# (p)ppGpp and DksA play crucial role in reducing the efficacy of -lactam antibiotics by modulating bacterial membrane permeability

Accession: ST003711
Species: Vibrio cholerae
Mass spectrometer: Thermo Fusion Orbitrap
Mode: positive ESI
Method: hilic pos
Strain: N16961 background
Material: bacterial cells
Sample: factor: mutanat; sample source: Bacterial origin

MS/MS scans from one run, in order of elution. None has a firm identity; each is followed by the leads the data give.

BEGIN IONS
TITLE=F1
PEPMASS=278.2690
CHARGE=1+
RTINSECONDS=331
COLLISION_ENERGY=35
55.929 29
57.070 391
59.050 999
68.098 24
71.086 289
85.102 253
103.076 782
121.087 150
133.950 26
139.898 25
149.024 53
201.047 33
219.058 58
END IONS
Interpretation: [M+NH4]+ of C15H32O3; a weak lead is 1-[2-(2-methoxyethoxy)ethoxy]decane, CCCCCCCCCCOCCOCCOC or something close to it. (p = 0.52).
Candidates for C15H32O3 [M+NH4]+, with the chance of each: 1-[2-(2-methoxyethoxy)ethoxy]decane, CCCCCCCCCCOCCOCCOC (52%) | 2-(1-decoxypropan-2-yloxy)ethanol, CCCCCCCCCCOCC(C)OCCO (4%) | other (44%)
Peaks: 121.087 C5H13O3+ loss of C10H23N | 103.076 C5H11O2+ loss of C10H25NO | 85.102 C6H13+ loss of C9H23NO3 | 71.086 C5H11+ | 59.050 C3H7O+ | 57.070 C4H9+

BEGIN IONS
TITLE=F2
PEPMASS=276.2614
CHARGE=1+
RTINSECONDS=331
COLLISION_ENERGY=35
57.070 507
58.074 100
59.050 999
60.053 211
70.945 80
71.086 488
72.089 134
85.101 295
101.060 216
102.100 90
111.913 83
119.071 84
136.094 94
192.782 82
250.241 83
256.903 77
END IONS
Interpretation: C16H35O3+; most likely C16H34O3 as [M+H]+. No structure assigned. The selected precursor is its M+1 isotope peak. (p = 0.91)

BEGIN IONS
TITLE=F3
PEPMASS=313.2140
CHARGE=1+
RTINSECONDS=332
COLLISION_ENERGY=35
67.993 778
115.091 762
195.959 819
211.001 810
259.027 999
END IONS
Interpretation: Ion formula C16H34KO3+; adduct and structure open. This ion alone may not settle the call. Some main peaks are unassigned, so the spectrum may be mixed.

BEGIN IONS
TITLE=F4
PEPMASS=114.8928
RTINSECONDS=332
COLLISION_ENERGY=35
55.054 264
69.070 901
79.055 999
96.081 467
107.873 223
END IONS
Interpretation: No formula scored well. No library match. The spectrum may be mixed.

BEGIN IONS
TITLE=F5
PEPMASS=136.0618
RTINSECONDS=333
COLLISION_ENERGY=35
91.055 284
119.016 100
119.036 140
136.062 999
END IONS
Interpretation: Ion formula C5H6N5+; adduct and structure open.

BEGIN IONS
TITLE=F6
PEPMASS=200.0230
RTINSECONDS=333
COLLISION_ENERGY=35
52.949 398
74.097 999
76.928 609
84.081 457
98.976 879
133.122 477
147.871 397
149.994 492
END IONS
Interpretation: Likely inorganic or metal-containing ion. A better scan would help confirm this. (p = 0.78)

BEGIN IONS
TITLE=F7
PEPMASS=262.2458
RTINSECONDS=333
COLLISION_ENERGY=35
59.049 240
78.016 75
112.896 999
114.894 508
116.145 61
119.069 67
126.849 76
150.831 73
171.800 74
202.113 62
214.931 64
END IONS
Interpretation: Ion formula C15H33O3+; adduct and structure open. The selected precursor is its M+1 isotope peak.

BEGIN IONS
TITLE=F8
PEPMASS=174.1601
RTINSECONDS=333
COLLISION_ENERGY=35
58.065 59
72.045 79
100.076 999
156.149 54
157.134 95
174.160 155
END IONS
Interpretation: [M+H]+ of C8H19N3O; a weak lead is N-[3-(3-aminopropylamino)propyl]acetamide, CC(=O)NCCCNCCCN or something close to it. Likely class: Carboxylic acids and derivatives. (p = 0.52).
Candidates for C8H19N3O [M+H]+, with the chance of each: N-[3-(3-aminopropylamino)propyl]acetamide, CC(=O)NCCCNCCCN (38%) | other (62%)
Peaks: 174.160 C8H20N3O+ precursor | 157.134 C8H17N2O+ loss of NH3 | 156.149 C8H18N3+ loss of H2O | 100.076 C5H10NO+ loss of C3H10N2 | 72.045 C3H6NO+ loss of C5H14N2 | 58.065 C3H8N+ loss of C5H12N2O

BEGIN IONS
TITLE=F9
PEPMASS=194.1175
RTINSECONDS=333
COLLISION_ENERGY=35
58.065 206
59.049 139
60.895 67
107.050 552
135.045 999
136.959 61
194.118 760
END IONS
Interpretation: C11H16NO2+; most likely C11H16NO2 as [M]+. No structure assigned. (p = 0.86).
Candidates for C11H16NO2 [M]+, with the chance of each: (4-carboxyphenyl)methyl-trimethylazanium, C[N+](C)(C)Cc1ccc(C(=O)O)cc1 (56%) | (3-carboxyphenyl)methyl-trimethylazanium, C[N+](C)(C)Cc1cccc(C(=O)O)c1 (6%) | other (38%)
Peaks: 194.118 C11H16NO2+ precursor | 135.045 C8H7O2+ loss of C3H9N | 107.050 C7H7O+ loss of C4H9NO | 59.049 C3H7O+ loss of C8H9NO | 58.065 C3H8N+ loss of C8H8O2

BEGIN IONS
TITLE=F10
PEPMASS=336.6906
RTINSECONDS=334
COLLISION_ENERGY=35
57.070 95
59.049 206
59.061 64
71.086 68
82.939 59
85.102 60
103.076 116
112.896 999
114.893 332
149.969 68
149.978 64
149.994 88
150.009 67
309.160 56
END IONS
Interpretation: Likely inorganic or metal-containing ion. (p = 0.80)

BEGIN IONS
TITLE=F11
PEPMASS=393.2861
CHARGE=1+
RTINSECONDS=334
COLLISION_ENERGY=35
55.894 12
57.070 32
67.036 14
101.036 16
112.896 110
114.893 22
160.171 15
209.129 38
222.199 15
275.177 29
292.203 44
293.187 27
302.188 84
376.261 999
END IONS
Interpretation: [M+NH4]+ of C21H33N3O3; a weak lead is CC(C)(C)C(=O)Nc1cc(NC(=O)C(C)(C)C)cc(NC(=O)C(C)(C)C)c1 or something close to it. Likely class: Benzene and substituted derivatives. (p = 0.51).
Candidates for C21H33N3O3 [M+NH4]+, with the chance of each: CC(C)(C)C(=O)Nc1cc(NC(=O)C(C)(C)C)cc(NC(=O)C(C)(C)C)c1 (36%) | other (64%)
Peaks: 376.261 C21H34N3O3+ loss of NH3 | 292.203 C16H26N3O2+ loss of C5H11NO

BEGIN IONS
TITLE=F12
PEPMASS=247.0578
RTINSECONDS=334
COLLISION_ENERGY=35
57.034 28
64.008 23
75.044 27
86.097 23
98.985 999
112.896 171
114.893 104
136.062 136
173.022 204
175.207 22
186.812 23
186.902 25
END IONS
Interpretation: Tentatively glycero-3-phospho-(1'-glycerol), O=P(O)(OCC(O)CO)OCC(O)CO (C6H15O8P, [M+H]+). (p = 0.70).
Candidates for C6H15O8P [M+H]+, with the chance of each: glycero-3-phospho-(1'-glycerol), O=P(O)(OCC(O)CO)OCC(O)CO (70%) | O=P(O)(OCC(O)CO)OC(CO)CO (4%) | other (26%)
Peaks: 173.022 C3H10O6P+ loss of C3H6O2 | 98.985 H4O4P+ loss of C6H12O4

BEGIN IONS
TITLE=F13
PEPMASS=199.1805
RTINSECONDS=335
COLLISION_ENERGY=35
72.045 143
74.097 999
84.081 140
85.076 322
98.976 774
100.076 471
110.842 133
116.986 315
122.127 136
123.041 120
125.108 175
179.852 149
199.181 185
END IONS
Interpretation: Ion formula probably C11H23N2O+. Likely class: Organic carbonic acids and derivatives. (p = 0.79) The spectrum may be mixed.
Candidates for C11H22N2O [M+H]+, with the chance of each: 3-cyclohexyl-1,1-diethylurea, CCN(CC)C(=O)NC1CCCCC1 (14%) | Cycluron, CN(C)C(=O)NC1CCCCCCC1 (5%) | CCCN1CN2CCOC2C(C)(C)C1 (4%) | other (77%)
Peaks: 199.181 C11H23N2O+ precursor | 125.108 C7H13N2+ loss of C4H10O | 100.076 C5H10NO+ loss of C6H13N | 85.076 C4H9N2+ loss of C7H14O | 84.081 C5H10N+ loss of C6H13NO | 74.097 C4H12N+ loss of C7H11NO | 72.045 C3H6NO+ loss of C8H17N

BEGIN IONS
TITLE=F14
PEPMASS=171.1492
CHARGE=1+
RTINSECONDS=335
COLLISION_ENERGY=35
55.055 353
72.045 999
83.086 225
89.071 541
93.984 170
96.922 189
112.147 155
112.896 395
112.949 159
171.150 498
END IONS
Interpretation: Tentatively 3-Cyclohexyl-1,1-dimethylurea, CN(C)C(=O)NC1CCCCC1 (C9H18N2O, [M+H]+). (p = 0.58).
Candidates for C9H18N2O [M+H]+, with the chance of each: 3-Cyclohexyl-1,1-dimethylurea, CN(C)C(=O)NC1CCCCC1 (58%) | N,N,4,4,6-pentamethyl-5,6-dihydro-1,3-oxazin-2-amine, CC1CC(C)(C)N=C(N(C)C)O1 (5%) | other (37%)
Peaks: 171.150 C9H19N2O+ precursor | 89.071 C3H9N2O+ loss of C6H10 | 83.086 C6H11+ loss of C3H8N2O | 72.045 C3H6NO+ loss of C6H13N | 55.055 C4H7+ loss of C5H12N2O

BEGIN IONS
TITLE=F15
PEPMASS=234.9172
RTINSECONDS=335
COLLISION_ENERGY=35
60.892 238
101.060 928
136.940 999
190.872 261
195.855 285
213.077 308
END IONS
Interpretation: Likely inorganic or metal-containing ion. (p = 0.65) The spectrum may be mixed.

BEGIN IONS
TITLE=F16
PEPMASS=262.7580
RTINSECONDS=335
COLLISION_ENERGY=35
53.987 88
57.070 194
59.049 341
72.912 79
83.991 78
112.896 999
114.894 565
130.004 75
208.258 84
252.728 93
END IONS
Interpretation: No formula scored well. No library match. The spectrum may be mixed.

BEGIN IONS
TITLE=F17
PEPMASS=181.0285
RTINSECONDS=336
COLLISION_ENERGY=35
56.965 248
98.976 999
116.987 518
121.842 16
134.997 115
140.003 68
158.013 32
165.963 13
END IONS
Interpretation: Likely inorganic or metal-containing ion. (p = 0.80)

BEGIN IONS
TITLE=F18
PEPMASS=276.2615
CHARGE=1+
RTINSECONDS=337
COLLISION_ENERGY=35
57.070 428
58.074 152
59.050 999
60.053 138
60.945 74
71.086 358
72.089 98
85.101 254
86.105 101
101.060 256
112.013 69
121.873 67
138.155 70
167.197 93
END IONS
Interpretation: C16H35O3+; most likely C16H34O3 as [M+H]+. No structure assigned. The selected precursor is its M+1 isotope peak. (p = 0.91)

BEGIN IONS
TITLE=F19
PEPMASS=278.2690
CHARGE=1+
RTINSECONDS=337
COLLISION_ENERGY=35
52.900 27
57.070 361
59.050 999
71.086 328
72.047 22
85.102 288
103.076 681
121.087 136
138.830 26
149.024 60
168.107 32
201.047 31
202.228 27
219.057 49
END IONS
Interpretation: [M+NH4]+ of C15H32O3; a weak lead is 1-[2-(2-methoxyethoxy)ethoxy]decane, CCCCCCCCCCOCCOCCOC or something close to it. Likely class: Organooxygen compounds. (p = 0.52).
Candidates for C15H32O3 [M+NH4]+, with the chance of each: 1-[2-(2-methoxyethoxy)ethoxy]decane, CCCCCCCCCCOCCOCCOC (52%) | 2-(1-decoxypropan-2-yloxy)ethanol, CCCCCCCCCCOCC(C)OCCO (4%) | other (44%)
Peaks: 121.087 C5H13O3+ loss of C10H23N | 103.076 C5H11O2+ loss of C10H25NO | 85.102 C6H13+ loss of C9H23NO3 | 71.086 C5H11+ | 59.050 C3H7O+ | 57.070 C4H9+

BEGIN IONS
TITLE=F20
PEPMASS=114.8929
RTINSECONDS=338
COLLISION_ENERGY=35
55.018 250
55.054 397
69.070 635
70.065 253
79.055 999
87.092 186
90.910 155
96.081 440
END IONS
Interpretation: No formula scored well. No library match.

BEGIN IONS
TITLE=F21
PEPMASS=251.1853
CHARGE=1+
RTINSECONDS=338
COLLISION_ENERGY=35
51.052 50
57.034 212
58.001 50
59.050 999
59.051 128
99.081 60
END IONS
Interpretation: [M+H]+ of C12H26O5; a weak lead is Tetrapropylene glycol, CC(O)COC(C)COC(C)COC(C)CO or something close to it. Likely class: Organooxygen compounds. (p = 0.51).
Candidates for C12H26O5 [M+H]+, with the chance of each: Tetrapropylene glycol, CC(O)COC(C)COC(C)COC(C)CO (28%) | CC(O)COCC(C)OC(C)COCC(C)O (5%) | 1-[2-[2-(2-hydroxypropoxy)propoxy]propoxy]propan-2-ol, CC(O)COCC(C)OCC(C)OCC(C)O (4%) | CC(O)COC(C)COCC(C)OCC(C)O (4%) | other (59%)
Peaks: 99.081 C6H11O+ loss of C6H16O4 | 59.050 C3H7O+ loss of C9H20O4 | 57.034 C3H5O+ loss of C9H22O4

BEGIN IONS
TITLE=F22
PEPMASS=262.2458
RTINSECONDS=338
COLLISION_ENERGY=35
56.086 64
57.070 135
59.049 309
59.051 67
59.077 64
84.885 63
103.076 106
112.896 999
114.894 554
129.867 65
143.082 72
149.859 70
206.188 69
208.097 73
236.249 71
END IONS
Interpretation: Ion formula C15H33O3+; adduct and structure open. The selected precursor is its M+1 isotope peak.

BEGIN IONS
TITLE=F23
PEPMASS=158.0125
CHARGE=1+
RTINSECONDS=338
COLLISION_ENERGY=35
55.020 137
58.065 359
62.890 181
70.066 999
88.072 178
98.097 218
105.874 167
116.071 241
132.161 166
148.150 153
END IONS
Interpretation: No formula scored well. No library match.

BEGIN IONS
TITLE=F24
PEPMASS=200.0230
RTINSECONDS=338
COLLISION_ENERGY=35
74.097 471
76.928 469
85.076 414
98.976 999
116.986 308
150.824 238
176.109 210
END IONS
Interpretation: Likely inorganic or metal-containing ion. (p = 0.80)

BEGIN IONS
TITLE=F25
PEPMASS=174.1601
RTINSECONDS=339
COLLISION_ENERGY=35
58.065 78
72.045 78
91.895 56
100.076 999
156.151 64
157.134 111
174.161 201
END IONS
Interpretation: [M+H]+ of C8H19N3O; a weak lead is N-[3-(3-aminopropylamino)propyl]acetamide, CC(=O)NCCCNCCCN or something close to it. Likely class: Carboxylic acids and derivatives. (p = 0.52).
Candidates for C8H19N3O [M+H]+, with the chance of each: N-[3-(3-aminopropylamino)propyl]acetamide, CC(=O)NCCCNCCCN (38%) | other (62%)
Peaks: 174.161 C8H20N3O+ precursor | 157.134 C8H17N2O+ loss of NH3 | 156.151 C8H18N3+ loss of H2O | 100.076 C5H10NO+ loss of C3H10N2 | 72.045 C3H6NO+ loss of C5H14N2 | 58.065 C3H8N+ loss of C5H12N2O
